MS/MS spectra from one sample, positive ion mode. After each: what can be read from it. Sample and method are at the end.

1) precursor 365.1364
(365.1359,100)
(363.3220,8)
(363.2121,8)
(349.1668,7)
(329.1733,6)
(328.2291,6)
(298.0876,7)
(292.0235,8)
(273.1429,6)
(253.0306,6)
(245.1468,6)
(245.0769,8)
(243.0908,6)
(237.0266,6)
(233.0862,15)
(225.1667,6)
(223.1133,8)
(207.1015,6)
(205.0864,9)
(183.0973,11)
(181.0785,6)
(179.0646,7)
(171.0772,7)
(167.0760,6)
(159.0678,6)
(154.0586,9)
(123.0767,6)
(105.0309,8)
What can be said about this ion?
Best ion formula, uncertain: C20H22NaO5+. Another ion of the same compound would help confirm this. It comes off at 1.4 min.

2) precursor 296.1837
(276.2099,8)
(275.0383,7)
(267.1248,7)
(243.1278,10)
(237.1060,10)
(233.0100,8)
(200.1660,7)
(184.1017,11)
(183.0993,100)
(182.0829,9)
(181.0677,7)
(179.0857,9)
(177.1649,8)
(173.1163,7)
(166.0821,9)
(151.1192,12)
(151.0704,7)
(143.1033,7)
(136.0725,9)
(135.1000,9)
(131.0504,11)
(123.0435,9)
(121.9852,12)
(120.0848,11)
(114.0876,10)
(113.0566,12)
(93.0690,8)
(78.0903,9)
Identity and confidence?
Best ion formula, uncertain: C14H27NNaO4+. It comes off at 1.5 min.
Peak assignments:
  183.0993 C8H16NaO3+
  173.1163 C9H17O3+
  136.0725 C6H11NNaO+
  135.1000 C6H15O3+
  123.0435 C7H7O2+
  113.0566 C4H10NaO2+
  93.0690 C7H9+

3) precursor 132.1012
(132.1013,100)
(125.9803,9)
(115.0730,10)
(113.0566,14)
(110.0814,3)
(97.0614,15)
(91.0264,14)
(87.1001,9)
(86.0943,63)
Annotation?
Best ion formula, uncertain: C6H14NO2+. A better scan would help confirm this. It comes off at 1.5 min.

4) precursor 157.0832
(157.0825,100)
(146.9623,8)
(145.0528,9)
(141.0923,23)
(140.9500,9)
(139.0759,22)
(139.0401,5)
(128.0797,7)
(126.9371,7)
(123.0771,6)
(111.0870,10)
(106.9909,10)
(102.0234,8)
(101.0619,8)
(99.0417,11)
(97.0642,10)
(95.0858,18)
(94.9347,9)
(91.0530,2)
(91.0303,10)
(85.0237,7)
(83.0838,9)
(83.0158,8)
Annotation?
Best ion formula, uncertain: C6H14NaO3+. A better scan would help confirm this. It comes off at 1.4 min.

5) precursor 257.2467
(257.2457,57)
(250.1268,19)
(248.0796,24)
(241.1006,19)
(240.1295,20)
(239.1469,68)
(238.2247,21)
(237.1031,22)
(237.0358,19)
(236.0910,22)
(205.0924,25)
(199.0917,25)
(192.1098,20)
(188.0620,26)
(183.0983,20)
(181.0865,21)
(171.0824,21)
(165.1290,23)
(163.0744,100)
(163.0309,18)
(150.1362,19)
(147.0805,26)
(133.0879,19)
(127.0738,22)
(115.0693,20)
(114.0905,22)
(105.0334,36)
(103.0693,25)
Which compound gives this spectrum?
Best ion formula, uncertain: C16H33O2+. A better scan would help confirm this. Some main peaks are unassigned, so the spectrum may be mixed. It comes off at 1.2 min.

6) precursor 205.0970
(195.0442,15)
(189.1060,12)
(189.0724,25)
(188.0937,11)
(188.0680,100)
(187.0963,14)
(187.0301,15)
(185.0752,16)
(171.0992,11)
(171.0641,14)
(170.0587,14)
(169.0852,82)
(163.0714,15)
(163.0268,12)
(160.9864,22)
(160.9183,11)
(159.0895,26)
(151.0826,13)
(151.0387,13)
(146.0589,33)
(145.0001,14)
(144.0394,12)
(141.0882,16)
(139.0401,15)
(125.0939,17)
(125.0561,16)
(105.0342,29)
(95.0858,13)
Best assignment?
C11H13N2O2+; most likely C11H12N2O2 as [M+H]+. No structure assigned. Some main peaks are unassigned, so the spectrum may be mixed. It comes off at 1.3 min.

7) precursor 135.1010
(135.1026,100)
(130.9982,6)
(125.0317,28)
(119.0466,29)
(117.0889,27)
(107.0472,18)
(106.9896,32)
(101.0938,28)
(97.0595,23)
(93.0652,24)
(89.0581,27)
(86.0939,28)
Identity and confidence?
Neutral losses: H2O to 117.0889, C2H6O to 89.0581. It comes off at 1.4 min.

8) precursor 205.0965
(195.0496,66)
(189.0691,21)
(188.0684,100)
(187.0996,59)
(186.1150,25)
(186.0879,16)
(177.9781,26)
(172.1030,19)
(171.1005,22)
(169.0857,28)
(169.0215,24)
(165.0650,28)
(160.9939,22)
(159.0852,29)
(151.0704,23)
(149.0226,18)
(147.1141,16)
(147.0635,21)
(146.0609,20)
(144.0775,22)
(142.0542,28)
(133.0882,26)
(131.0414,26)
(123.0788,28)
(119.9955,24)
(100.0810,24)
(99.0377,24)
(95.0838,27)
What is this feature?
Ion formula C11H13N2O2+; adduct and structure open. A better scan would help confirm this. Some main peaks are unassigned, so the spectrum may be mixed. It comes off at 1.3 min.

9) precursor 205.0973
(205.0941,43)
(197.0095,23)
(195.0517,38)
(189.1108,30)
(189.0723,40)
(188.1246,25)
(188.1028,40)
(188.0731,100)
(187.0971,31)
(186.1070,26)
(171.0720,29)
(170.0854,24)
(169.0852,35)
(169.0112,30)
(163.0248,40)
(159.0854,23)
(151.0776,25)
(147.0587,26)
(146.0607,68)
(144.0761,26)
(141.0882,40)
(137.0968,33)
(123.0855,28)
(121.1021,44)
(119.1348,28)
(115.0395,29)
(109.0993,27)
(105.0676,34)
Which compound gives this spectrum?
Best ion formula, uncertain: C11H13N2O2+. Some main peaks are unassigned, so the spectrum may be mixed. It comes off at 1.4 min.

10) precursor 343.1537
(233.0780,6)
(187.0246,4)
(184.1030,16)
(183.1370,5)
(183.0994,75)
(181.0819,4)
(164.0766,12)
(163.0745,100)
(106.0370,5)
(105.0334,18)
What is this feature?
[M+H]+ of C20H22O5; a weak lead is Di(propylene glycol) dibenzoate, CC(COCC(C)OC(=O)c1ccccc1)OC(=O)c1ccccc1 or something close to it. It comes off at 1.4 min.
Peak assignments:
  163.0745 C10H11O2+
  105.0334 C7H5O+
Possible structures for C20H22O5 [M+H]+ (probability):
  Di(propylene glycol) dibenzoate, CC(COCC(C)OC(=O)c1ccccc1)OC(=O)c1ccccc1 (0.30)
  2-(2-benzoyloxypropoxy)propyl benzoate, CC(COC(=O)c1ccccc1)OCC(C)OC(=O)c1ccccc1 (0.20)
  3-(3-benzoyloxypropoxy)propyl benzoate, O=C(OCCCOCCCOC(=O)c1ccccc1)c1ccccc1 (0.10)
  3-(2-benzoyloxypropoxy)propyl benzoate, CC(COCCCOC(=O)c1ccccc1)OC(=O)c1ccccc1 (0.04)
  other (0.36)

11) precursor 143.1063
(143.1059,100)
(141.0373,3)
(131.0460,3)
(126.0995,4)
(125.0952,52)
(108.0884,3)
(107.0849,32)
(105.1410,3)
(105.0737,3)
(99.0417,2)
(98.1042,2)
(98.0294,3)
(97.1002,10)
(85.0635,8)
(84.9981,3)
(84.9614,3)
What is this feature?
C8H15O2+; most likely C8H14O2 as [M+H]+. No structure assigned. A better scan would help confirm this. It comes off at 1.4 min.
Peak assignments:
  143.1059 C8H15O2+ (precursor)
  125.0952 C8H13O+ (loss of H2O)
  107.0849 C8H11+ (loss of 2 H2O)
  97.1002 C7H13+ (loss of CH2O2)
  85.0635 C5H9O+ (loss of C3H6O)
Possible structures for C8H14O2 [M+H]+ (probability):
  gamma-Octanolactone, CCCCC1CCC(=O)O1 (0.09)
  3,6-Octanedione, CCC(=O)CCC(=O)CC (0.04)
  6-methylheptane-2,5-dione, CC(=O)CCC(=O)C(C)C (0.03)
  3-methylheptane-2,6-dione, CC(=O)CCC(C)C(C)=O (0.03)
  2,5-Octanedione, CCCC(=O)CCC(C)=O (0.03)
  other (0.78)

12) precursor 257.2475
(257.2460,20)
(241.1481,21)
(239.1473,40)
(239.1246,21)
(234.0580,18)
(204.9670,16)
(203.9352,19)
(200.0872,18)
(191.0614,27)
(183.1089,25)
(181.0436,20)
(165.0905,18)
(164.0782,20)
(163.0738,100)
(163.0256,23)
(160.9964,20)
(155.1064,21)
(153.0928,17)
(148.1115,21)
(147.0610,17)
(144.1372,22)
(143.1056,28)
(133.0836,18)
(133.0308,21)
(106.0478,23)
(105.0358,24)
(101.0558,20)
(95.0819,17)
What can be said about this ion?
Best ion formula, uncertain: C16H33O2+. Some main peaks are unassigned, so the spectrum may be mixed. It comes off at 1.2 min.

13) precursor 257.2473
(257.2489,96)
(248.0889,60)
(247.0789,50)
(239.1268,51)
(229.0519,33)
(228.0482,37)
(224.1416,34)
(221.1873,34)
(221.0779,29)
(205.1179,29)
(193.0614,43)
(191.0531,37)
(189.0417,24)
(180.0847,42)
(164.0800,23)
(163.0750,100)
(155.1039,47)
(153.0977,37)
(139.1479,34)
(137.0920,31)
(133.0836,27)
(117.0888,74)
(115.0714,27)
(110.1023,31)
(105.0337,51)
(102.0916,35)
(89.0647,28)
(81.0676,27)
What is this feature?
By mass alone: 139.1479 C10H19+. It comes off at 1.2 min.

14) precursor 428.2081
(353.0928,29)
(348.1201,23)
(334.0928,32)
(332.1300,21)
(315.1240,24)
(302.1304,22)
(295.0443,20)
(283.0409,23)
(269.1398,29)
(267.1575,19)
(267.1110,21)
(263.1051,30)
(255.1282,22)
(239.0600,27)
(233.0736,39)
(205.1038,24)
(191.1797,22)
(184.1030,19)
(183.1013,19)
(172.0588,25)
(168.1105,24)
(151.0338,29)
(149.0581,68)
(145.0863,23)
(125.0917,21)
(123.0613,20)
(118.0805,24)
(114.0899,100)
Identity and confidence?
Best ion formula, uncertain: C24H30NO6+. A better scan would help confirm this. It comes off at 1.2 min.

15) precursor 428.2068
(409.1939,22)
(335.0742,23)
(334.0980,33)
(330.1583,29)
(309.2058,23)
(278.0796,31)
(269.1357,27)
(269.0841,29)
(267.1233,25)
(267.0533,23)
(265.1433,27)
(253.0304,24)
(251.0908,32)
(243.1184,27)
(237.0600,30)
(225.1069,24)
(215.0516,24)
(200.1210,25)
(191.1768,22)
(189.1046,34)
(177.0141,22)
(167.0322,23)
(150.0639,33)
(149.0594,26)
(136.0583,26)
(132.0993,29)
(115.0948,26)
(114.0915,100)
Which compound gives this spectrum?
Best ion formula, uncertain: C24H30NO6+. A better scan would help confirm this. It comes off at 1.2 min.

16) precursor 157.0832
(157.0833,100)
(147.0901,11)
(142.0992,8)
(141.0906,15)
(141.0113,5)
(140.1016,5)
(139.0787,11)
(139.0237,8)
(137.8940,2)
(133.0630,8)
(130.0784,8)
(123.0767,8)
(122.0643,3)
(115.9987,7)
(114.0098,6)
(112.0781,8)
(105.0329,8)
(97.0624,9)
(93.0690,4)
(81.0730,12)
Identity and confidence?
Best ion formula, uncertain: C6H14NaO3+. A better scan would help confirm this. It comes off at 1.4 min.

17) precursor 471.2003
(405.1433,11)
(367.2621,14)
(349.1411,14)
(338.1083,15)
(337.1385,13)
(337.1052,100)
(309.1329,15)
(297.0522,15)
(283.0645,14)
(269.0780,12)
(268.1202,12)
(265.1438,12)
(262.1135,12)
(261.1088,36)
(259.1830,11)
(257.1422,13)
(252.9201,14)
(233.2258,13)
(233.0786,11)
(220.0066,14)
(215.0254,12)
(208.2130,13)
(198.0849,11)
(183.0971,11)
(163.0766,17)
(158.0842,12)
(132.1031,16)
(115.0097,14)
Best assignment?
Best ion formula, uncertain: C24H32NaO8+. A better scan would help confirm this. Some main peaks are unassigned, so the spectrum may be mixed. It comes off at 1.2 min.

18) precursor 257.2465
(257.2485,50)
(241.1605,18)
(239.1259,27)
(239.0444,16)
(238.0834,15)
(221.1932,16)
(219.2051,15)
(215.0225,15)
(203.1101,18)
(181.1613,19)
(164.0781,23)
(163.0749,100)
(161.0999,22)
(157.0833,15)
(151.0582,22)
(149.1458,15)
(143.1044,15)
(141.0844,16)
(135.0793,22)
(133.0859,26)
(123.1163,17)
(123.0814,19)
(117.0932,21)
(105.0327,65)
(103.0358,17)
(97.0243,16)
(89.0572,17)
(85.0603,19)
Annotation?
No confident match or formula. It comes off at 1.2 min.

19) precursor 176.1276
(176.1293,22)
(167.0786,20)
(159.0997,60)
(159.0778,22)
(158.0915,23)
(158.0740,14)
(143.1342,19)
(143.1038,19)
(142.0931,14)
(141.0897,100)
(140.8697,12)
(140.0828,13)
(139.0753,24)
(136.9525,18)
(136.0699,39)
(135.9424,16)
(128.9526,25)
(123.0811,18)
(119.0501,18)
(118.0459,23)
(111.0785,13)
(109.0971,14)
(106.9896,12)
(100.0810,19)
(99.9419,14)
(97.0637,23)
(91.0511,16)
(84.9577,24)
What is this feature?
Best ion formula, uncertain: C8H18NO3+. Some main peaks are unassigned, so the spectrum may be mixed. It comes off at 1.3 min.

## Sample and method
Organism or sample type: Homo sapiens
Acquired on: maXis
Preparation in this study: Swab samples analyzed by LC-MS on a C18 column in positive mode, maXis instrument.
Method: C18 column, positive mode, maXis
Material: skin swab, eye
Data set: Surferbiome London
Keywords: surferbiome, american gut
Repository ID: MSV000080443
